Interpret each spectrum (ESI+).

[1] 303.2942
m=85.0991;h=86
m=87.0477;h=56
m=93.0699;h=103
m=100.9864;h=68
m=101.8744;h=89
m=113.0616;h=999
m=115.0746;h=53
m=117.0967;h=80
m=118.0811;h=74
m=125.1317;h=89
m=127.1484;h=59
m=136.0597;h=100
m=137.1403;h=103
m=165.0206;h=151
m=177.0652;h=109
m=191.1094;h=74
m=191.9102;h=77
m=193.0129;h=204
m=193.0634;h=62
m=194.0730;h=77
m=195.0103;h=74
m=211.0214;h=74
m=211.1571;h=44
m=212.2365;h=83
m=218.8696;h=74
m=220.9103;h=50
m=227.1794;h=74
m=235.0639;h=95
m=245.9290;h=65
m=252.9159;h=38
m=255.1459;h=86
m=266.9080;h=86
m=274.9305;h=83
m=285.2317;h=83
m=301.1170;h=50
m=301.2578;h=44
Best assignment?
Unknown. RT 943 s.

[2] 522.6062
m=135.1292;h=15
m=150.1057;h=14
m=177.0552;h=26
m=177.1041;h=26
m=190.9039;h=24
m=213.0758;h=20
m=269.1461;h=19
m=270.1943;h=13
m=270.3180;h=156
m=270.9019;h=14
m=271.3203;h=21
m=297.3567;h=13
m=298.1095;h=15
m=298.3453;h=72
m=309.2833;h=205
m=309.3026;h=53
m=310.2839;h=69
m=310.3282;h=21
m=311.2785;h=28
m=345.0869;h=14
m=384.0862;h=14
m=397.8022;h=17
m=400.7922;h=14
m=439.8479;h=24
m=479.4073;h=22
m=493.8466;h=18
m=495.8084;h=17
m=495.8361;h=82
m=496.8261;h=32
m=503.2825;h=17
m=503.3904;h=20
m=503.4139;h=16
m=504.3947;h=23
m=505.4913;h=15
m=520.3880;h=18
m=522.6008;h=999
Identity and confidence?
Tentative composition C36H76N+. This spectrum alone may not be enough to confirm it. RT 954 s.

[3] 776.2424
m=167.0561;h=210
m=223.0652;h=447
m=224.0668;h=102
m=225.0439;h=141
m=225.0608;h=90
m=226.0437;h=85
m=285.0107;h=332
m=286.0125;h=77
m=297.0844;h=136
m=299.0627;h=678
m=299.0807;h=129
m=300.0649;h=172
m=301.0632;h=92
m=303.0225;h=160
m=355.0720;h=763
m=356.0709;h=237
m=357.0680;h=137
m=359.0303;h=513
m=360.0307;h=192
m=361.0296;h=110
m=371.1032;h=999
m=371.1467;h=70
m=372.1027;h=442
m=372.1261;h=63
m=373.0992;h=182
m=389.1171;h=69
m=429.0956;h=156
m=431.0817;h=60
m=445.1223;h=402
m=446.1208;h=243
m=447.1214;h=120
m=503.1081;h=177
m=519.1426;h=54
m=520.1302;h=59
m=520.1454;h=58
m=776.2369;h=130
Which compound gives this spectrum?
Reads as siloxane background ion. A better scan would help confirm this. RT 956 s.

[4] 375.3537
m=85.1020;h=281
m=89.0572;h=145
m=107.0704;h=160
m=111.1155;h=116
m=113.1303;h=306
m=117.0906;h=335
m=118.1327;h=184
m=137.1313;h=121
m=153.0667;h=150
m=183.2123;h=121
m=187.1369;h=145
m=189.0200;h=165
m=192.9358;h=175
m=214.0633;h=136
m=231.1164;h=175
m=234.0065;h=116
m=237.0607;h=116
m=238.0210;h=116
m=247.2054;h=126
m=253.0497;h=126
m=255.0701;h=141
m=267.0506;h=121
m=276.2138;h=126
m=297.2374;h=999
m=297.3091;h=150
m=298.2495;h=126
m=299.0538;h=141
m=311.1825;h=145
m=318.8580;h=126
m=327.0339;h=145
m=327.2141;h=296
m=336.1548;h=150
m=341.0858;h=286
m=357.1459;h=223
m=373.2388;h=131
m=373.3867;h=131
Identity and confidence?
Fragments with one fitting formula: 118.1327 C5H16N3+, 111.1155 C8H15+, 85.1020 C6H13+. RT 993 s.

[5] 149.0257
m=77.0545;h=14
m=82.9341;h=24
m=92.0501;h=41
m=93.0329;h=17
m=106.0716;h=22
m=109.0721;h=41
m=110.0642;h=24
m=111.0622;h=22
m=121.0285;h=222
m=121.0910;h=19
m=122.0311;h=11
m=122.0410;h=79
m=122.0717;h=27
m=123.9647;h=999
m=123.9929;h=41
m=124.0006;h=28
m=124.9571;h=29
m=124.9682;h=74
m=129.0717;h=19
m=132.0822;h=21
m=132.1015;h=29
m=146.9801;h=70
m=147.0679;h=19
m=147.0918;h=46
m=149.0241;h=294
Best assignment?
Reads as inorganic or metal-containing ion. RT 996 s.

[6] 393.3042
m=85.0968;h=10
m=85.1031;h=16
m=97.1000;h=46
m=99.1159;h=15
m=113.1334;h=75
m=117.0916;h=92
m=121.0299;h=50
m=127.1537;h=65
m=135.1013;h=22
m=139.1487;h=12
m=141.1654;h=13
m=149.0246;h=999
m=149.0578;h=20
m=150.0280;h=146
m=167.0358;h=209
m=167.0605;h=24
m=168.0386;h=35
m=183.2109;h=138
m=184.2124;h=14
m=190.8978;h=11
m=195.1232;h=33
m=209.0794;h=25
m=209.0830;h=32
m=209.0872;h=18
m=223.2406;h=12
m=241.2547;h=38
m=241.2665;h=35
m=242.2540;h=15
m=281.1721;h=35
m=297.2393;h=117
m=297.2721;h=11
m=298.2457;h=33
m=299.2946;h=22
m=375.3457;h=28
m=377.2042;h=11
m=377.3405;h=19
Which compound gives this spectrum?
Tentative composition C22H42NaO4+. A better scan would help confirm this. RT 1001 s.

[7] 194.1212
m=77.0392;h=17
m=79.0543;h=27
m=79.0643;h=37
m=89.0387;h=49 [C7H5+ (C4H11NO2 lost)]
m=90.0418;h=27
m=95.0601;h=28
m=99.0466;h=20
m=103.0536;h=46 [C8H7+ (C3H9NO2 lost)]
m=104.9692;h=14
m=105.0699;h=260 [C8H9+ (C3H7NO2 lost)]
m=106.0726;h=36
m=107.0496;h=382 [C7H7O+ (C4H9NO lost)]
m=108.0531;h=19
m=108.0754;h=24
m=109.0500;h=12
m=118.0445;h=18
m=121.0809;h=17
m=122.0345;h=16
m=133.0651;h=368 [C9H9O+ (C2H7NO lost)]
m=133.1116;h=14
m=133.1416;h=15
m=134.0676;h=119
m=134.9975;h=17
m=135.0455;h=999 [C8H7O2+ (C3H9N lost)]
m=135.0728;h=64
m=136.0480;h=140
m=137.0502;h=25
m=137.0668;h=16
m=153.0591;h=18
m=158.0440;h=15
m=160.0499;h=17
m=165.0186;h=14
m=174.0935;h=17
m=176.1130;h=33
m=192.1364;h=42
m=192.1584;h=13
Best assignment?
Tentative composition C11H16NO2+. RT 1010 s.
Candidates for C11H15NO2 [M+H]+, with the chance of each: 26% 3,4-Methylenedioxy-N-methylamphetamine (MDMA), CNC(C)Cc1ccc2c(c1)OCO2 | 74% not listed

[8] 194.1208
m=77.0392;h=32
m=79.0534;h=34
m=79.0602;h=19
m=81.0330;h=11
m=89.0394;h=40 [C7H5+ (C4H11NO2 lost)]
m=90.0456;h=36
m=90.0559;h=26
m=91.0541;h=17
m=95.0498;h=24
m=103.0542;h=24
m=104.0567;h=16
m=105.0703;h=212 [C8H9+ (C3H7NO2 lost)]
m=105.0812;h=31
m=106.0740;h=62
m=107.0495;h=343 [C7H7O+ (C4H9NO lost)]
m=108.0543;h=36
m=122.0345;h=11
m=133.0639;h=221 [C9H9O+ (C2H7NO lost)]
m=134.0681;h=76
m=135.0448;h=999 [C8H7O2+ (C3H9N lost)]
m=135.0692;h=28
m=135.0770;h=23
m=136.0470;h=78
m=176.0746;h=43
m=192.1385;h=83
m=192.1623;h=18
m=194.1184;h=420 [C11H16NO2+ precursor]
What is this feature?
Tentative composition C11H16NO2+. RT 1012 s.

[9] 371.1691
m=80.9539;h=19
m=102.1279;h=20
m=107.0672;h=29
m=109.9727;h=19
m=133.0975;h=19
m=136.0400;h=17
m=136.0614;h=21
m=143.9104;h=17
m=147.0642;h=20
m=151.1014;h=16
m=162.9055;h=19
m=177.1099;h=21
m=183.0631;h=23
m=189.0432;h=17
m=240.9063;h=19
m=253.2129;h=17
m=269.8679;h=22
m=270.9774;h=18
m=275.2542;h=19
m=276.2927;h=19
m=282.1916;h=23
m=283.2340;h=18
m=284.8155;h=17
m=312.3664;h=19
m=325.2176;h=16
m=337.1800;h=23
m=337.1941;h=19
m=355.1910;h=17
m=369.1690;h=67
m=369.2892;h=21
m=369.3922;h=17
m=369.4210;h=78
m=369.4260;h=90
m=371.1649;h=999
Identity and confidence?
Losses from the precursor: H2S to 337.1800. Fragments with one fitting formula: 102.1279 C6H16N+. RT 1013 s.

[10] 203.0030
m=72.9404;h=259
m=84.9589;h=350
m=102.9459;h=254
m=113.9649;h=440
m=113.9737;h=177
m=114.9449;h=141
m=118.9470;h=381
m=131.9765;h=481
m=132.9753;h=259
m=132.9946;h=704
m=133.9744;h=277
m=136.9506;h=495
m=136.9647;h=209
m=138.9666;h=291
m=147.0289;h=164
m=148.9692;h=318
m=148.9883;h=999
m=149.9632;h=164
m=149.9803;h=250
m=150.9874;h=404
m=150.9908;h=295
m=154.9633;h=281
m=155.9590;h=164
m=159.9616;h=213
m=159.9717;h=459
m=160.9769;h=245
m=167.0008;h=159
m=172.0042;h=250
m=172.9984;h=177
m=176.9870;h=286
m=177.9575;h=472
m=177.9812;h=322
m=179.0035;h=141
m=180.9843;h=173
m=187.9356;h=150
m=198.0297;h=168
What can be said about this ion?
Losses from the precursor: 3 H2O to 148.9692. RT 1032 s.

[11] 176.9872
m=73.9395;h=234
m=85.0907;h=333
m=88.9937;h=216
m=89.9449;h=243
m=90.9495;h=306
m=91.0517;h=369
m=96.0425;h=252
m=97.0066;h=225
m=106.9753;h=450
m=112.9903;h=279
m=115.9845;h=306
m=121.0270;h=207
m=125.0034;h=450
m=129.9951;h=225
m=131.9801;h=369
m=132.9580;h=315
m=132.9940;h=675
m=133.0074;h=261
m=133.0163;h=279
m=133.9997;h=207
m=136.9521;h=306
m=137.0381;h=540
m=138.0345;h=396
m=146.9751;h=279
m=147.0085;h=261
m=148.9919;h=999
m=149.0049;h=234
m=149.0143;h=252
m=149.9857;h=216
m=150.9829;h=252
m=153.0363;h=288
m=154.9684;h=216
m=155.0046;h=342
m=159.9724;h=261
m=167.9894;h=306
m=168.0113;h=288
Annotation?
Losses from the precursor: CO to 148.9919, CH2O to 146.9751. RT 1035 s.

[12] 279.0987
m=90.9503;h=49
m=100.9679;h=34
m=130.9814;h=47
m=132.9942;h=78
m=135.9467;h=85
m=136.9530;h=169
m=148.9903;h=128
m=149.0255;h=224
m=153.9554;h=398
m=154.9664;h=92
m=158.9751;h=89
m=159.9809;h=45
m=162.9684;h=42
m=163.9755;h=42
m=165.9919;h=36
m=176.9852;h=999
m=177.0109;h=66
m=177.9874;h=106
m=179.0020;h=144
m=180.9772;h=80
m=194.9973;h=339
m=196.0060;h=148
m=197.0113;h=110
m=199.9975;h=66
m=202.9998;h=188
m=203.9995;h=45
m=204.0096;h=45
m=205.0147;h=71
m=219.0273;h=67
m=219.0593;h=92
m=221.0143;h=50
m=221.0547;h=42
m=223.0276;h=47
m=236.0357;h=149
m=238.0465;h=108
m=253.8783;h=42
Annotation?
Reads as metal adduct ion. RT 1039 s.

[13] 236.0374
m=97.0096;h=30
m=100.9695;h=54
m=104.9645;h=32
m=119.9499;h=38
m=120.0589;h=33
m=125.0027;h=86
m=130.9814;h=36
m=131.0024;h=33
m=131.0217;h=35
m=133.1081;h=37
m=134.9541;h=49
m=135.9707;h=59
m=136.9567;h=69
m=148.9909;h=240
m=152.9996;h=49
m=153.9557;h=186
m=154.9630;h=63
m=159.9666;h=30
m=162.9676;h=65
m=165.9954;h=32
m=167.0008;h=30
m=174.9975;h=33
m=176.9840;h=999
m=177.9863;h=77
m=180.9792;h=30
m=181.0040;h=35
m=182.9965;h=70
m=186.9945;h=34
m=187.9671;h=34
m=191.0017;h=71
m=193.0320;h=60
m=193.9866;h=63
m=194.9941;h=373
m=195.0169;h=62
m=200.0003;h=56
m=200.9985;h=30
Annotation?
Candidate ion formulas, none certain: C8H12Cl2N3O+, score 0.10. RT 1050 s.

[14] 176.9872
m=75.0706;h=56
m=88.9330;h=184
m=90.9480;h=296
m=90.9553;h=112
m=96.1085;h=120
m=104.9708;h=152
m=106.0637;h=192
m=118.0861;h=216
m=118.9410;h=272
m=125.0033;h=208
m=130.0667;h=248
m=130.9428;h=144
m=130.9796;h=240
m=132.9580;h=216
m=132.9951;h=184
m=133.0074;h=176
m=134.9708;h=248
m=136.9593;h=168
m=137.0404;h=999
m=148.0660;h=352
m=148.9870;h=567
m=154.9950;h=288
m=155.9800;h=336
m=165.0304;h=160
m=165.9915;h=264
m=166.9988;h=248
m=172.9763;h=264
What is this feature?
Losses from the precursor: CO2 to 132.9951, CH2O2 to 130.9796, C2H6O to 130.9428. RT 1059 s.

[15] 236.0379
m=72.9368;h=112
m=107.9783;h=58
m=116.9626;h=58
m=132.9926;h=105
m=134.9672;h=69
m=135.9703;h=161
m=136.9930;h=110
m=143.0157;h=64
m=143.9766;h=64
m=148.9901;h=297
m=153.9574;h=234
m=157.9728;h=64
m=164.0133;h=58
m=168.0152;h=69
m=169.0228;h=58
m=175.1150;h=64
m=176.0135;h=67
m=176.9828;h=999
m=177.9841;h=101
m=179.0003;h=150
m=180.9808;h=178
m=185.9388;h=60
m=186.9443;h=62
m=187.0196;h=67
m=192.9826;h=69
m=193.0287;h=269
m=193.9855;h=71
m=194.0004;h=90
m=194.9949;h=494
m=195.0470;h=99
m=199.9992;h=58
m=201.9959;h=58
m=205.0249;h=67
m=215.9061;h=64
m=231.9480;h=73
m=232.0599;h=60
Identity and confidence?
Losses from the precursor: HNCO to 193.0287. Fragments with one fitting formula: 169.0228 C6H5N2O4+. RT 1061 s.
